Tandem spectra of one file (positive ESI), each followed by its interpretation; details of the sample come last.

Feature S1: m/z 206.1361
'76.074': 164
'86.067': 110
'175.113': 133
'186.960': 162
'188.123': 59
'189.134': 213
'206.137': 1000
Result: Ion formula C9H20NO4+; adduct and structure open. This scan alone may not settle the call. Observed at 2.0 min.

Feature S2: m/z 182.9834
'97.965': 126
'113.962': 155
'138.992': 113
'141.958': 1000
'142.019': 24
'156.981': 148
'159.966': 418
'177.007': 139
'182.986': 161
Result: Likely inorganic or metal-containing ion. Observed at 2.0 min.

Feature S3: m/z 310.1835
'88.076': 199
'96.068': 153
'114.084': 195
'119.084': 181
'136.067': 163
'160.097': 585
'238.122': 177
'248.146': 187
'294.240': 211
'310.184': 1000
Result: Ion formula C13H28NO7+; adduct and structure open. This scan alone may not settle the call. Observed at 2.0 min.

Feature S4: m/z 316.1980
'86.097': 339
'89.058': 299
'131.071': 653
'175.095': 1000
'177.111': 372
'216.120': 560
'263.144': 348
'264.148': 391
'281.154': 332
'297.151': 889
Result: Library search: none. No formula scored well. By mass alone: 89.058 C4H9O2+, 86.097 C5H12N+. Possible markers: 89.058 (polyethylene glycol unit), 86.097 (leucine or isoleucine immonium). Observed at 2.0 min.

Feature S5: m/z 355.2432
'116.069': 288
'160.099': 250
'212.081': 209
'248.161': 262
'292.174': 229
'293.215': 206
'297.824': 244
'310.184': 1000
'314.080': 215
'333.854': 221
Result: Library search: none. No formula scored well. Losses from the precursor: C2H7N to 310.184. By mass alone: 116.069 C5H10NO2+. Observed at 2.0 min.

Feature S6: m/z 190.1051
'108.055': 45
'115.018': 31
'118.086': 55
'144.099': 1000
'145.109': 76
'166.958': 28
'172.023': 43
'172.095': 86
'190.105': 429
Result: Tentative composition C8H16NO4+. This scan alone may not settle the call. Observed at 2.1 min.

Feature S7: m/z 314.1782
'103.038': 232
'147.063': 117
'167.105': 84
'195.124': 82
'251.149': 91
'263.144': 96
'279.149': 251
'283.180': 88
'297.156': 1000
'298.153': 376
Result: Ion formula C19H24NO3+; adduct and structure open. This scan alone may not settle the call. Observed at 2.1 min.

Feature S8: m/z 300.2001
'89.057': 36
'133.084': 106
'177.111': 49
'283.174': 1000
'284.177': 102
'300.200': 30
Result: Likely Hexaethylene glycol, OCCOCCOCCOCCOCCOCCO (C12H26O7, [M+NH4]+). Observed at 2.1 min.
Peak assignments: 133.084 = C6H13O3+ (*CCOCCOCCO); 283.174 = C12H27O7+ (NH3 lost); 300.200 = C12H30NO7+ precursor
Structure candidates for C12H26O7 [M+NH4]+, most likely first: 85% Hexaethylene glycol, OCCOCCOCCOCCOCCOCCO; 15% not listed

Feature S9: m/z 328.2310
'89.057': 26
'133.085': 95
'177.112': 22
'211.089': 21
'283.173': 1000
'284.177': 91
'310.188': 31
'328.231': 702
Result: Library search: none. Ranked ion formulas (unconfirmed): C18H34NO2S+ (48% of fragment height). Losses from the precursor: C2H7N to 283.173. Observed at 2.1 min.

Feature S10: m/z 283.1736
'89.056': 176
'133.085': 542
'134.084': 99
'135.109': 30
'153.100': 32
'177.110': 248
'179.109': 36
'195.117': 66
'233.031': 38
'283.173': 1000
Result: [M+H]+ of C12H26O7; a weak lead is Hexaethylene glycol, OCCOCCOCCOCCOCCOCCO or something close to it. Likely class: Organooxygen compounds. This scan alone may not settle the call. Observed at 2.1 min.
Peak assignments: 133.085 = C6H13O3+; 177.110 = C8H17O4+; 283.173 = C12H27O7+ precursor
Structure candidates for C12H26O7 [M+H]+, most likely first: 31% Hexaethylene glycol, OCCOCCOCCOCCOCCOCCO; 69% not listed

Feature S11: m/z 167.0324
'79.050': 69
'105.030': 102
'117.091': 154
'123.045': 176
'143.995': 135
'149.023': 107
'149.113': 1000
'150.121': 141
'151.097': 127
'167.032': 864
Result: Tentative composition C8H7O4+. This scan alone may not settle the call. Much of the strong signal is not assigned to this ion. Observed at 2.2 min.

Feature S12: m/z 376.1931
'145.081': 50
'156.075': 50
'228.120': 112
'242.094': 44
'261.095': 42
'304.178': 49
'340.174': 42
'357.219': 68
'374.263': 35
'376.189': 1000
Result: Ion C15H31NNaO8+, likely [M+Na]+ of C15H31NO8; structure open. This ion alone may not settle the call. Observed at 2.2 min.
Peak assignments: 228.120 = C9H19NNaO4+; 261.095 = C9H18NaO7+; 304.178 = C14H26NO6+ (CH5NaO2 lost)

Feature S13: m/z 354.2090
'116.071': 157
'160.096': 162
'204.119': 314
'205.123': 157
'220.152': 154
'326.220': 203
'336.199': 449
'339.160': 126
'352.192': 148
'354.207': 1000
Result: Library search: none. No formula scored well. Losses from the precursor: H2O to 336.199. By mass alone: 116.071 C5H10NO2+. Observed at 2.2 min.

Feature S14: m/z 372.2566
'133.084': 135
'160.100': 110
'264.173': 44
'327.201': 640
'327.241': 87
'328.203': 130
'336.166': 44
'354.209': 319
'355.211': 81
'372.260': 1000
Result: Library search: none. No formula scored well. Losses from the precursor: C2H7N to 327.201. Observed at 2.2 min.

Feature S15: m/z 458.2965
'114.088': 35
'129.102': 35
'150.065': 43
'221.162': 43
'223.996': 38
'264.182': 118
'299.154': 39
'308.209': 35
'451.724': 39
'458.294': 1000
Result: Tentative composition C20H44NO10+. This scan alone may not settle the call. Observed at 2.3 min.

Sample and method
Species: Homo sapiens
Acquired on: maXis
Preparation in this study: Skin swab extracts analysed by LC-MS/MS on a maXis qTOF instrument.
Study design: Skin swab extracts from human subjects, including lesions, were analysed by LC-MS/MS for untargeted metabolomics. Swabs were arranged on two plates, with blanks, pooled QCs, saline and lotion controls.
Material: skin swab extract
Study: skin swabs
